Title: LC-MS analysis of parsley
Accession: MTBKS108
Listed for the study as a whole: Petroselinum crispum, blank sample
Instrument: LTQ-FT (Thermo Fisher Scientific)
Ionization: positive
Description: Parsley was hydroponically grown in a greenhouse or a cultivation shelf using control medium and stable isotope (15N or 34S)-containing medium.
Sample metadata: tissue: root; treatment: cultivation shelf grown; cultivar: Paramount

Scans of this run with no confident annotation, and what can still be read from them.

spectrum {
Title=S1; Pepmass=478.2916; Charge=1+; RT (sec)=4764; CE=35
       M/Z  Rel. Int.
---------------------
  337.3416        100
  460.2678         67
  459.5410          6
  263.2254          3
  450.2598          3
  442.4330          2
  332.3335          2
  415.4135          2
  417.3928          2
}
Tentative composition C23H45NO7P+. This scan alone may not settle the call. Much of the strong signal is not assigned to this ion.

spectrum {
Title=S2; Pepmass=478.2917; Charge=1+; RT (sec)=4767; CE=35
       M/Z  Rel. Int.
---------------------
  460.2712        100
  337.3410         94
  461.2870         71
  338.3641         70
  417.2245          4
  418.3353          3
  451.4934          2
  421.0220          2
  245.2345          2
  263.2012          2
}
Tentative composition C23H45NO7P+. This scan alone may not settle the call. Much of the strong signal is not assigned to this ion.

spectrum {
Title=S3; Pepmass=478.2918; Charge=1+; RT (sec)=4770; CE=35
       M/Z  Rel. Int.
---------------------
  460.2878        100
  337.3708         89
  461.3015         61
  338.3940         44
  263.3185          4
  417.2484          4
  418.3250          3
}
Tentative composition C23H45NO7P+. This scan alone may not settle the call. Much of the strong signal is not assigned to this ion.

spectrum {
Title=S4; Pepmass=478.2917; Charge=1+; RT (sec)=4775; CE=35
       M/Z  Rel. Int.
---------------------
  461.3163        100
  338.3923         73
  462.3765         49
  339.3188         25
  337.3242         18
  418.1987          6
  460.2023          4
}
Tentative composition C23H45NO7P+. This scan alone may not settle the call. Much of the strong signal is not assigned to this ion.

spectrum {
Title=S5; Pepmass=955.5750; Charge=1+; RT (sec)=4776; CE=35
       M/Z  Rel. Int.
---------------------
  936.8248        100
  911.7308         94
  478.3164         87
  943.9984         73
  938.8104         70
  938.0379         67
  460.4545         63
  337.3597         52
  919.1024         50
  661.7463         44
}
Tentative composition C46H89N2O14P2+. Another ion of the same compound would help confirm this. Much of the strong signal is not assigned to this ion.

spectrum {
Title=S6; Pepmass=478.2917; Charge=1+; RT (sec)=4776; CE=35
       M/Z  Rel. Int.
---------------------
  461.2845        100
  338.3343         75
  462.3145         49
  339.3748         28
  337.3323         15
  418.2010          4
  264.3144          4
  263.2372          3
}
Tentative composition C23H45NO7P+. This scan alone may not settle the call. Much of the strong signal is not assigned to this ion.

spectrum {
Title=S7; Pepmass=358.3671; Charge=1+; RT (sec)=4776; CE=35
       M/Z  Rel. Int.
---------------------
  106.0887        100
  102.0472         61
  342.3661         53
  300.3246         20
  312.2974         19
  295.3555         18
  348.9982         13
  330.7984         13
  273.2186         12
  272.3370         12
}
Tentative composition C22H48NO2+. Much of the strong signal is not assigned to this ion.

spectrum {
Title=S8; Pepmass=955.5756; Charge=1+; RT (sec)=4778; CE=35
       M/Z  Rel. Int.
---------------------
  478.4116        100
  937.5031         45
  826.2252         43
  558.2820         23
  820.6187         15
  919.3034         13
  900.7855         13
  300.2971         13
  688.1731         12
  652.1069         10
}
Tentative composition C46H89N2O14P2+. Another ion of the same compound would help confirm this. Much of the strong signal is not assigned to this ion.

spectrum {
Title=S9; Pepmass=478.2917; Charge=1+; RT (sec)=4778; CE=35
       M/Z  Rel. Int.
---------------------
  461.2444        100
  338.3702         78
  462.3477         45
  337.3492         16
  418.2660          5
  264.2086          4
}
Tentative composition C23H45NO7P+. This scan alone may not settle the call. Much of the strong signal is not assigned to this ion.

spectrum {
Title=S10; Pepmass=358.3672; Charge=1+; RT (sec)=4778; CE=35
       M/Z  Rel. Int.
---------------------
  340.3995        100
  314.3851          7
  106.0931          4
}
Composition C22H48NO2+; not identified further. This scan alone may not settle the call. Much of the strong signal is not assigned to this ion.

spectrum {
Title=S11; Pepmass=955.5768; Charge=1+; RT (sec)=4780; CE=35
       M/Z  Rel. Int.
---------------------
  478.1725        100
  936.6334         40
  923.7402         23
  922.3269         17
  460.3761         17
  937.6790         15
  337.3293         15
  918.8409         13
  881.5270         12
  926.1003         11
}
Tentative composition C46H89N2O14P2+. Another ion of the same compound would help confirm this. Much of the strong signal is not assigned to this ion.

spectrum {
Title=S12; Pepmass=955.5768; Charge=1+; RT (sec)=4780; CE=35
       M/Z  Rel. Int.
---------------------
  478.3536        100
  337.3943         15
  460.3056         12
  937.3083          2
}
Tentatively the lipid LPE 18:2 (C23H44NO7P, [2M+H]+). Another ion of the same compound would help confirm this.

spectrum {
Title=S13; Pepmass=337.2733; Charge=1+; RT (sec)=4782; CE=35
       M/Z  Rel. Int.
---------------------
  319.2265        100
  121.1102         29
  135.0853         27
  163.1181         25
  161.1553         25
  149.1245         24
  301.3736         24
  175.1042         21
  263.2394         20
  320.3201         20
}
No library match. No confident formula.

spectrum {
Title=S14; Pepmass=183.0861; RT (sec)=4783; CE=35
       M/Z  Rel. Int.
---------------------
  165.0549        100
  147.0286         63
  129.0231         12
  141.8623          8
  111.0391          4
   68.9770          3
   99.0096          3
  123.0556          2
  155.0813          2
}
Tentative composition C6H15O6+. Much of the strong signal is not assigned to this ion.

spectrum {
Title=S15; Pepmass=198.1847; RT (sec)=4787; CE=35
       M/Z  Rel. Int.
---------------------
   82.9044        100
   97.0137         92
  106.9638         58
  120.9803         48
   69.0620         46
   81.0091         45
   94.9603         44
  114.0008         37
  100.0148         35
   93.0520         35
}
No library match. No confident formula. The spectrum may be mixed.
